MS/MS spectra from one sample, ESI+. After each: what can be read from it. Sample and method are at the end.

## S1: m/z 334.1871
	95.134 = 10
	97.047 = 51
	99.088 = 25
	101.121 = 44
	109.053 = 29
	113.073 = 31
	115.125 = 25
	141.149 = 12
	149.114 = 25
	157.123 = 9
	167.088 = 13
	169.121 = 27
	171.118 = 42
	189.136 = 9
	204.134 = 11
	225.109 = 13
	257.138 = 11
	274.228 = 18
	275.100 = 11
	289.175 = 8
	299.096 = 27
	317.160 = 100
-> Losses from the precursor: NH3 to 317.160. By mass alone: 171.118 C13H15+. No formula scored well. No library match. Observed at 12.8 min.

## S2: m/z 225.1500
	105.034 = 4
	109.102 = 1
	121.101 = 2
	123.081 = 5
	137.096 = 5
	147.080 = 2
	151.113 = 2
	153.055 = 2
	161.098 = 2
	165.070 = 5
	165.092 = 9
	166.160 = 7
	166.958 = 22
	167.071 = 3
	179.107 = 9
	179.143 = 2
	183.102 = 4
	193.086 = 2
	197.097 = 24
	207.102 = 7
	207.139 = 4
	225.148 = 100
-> Losses from the precursor: H2O to 207.139, C3H6 to 183.102, C2H6O to 179.107. By mass alone: 121.101 C9H13+, 109.102 C8H13+. No formula scored well. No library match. Observed at 4.0 min.

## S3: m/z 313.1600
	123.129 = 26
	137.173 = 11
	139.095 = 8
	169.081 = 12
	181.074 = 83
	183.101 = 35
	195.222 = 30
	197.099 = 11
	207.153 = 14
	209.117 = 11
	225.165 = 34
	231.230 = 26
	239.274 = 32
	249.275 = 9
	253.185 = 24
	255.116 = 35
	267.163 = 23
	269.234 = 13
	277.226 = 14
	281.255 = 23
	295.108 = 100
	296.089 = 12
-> No formula scored well. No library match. Observed at 2.8 min.

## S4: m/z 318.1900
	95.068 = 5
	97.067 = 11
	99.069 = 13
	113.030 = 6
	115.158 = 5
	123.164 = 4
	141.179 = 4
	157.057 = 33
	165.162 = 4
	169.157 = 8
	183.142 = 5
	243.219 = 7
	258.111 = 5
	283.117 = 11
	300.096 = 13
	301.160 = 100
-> Composition C15H28NO6+; not identified further. A better scan would help confirm this. Observed at 9.1 min.

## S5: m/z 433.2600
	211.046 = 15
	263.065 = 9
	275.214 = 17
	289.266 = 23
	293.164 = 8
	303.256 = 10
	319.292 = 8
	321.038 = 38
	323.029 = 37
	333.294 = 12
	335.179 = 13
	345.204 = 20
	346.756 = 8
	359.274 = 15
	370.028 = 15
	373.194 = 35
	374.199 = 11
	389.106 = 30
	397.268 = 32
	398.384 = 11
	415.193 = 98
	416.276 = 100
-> Ion formula probably C25H37O6+. A better scan would help confirm this. Some main peaks are unassigned, so the spectrum may be mixed. Observed at 1.5 min.

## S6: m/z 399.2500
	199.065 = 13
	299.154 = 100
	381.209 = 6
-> Composition C18H40O7P+; not identified further. A better scan would help confirm this. Some main peaks are unassigned, so the spectrum may be mixed. Observed at 6.0 min.

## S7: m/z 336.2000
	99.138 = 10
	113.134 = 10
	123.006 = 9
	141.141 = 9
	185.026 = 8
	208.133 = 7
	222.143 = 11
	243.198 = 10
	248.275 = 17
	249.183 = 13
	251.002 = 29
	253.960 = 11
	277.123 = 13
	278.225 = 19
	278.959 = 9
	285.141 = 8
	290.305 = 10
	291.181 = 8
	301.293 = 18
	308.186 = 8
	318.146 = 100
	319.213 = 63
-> Ion formula probably C15H30NO7+. Another ion of the same compound would help confirm this. Some main peaks are unassigned, so the spectrum may be mixed. Observed at 2.6 min.

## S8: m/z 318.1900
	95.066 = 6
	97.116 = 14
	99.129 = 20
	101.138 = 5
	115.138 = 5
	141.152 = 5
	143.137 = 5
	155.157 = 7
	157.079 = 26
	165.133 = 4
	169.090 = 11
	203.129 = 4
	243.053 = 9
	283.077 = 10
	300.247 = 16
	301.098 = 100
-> Composition C15H28NO6+; not identified further. A better scan would help confirm this. Some main peaks are unassigned, so the spectrum may be mixed. Observed at 10.6 min.

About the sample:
Acquired on: LTQ Velos ETD
Method: lipidomics LC-MS/MS positive mode
Run type: blank
Study: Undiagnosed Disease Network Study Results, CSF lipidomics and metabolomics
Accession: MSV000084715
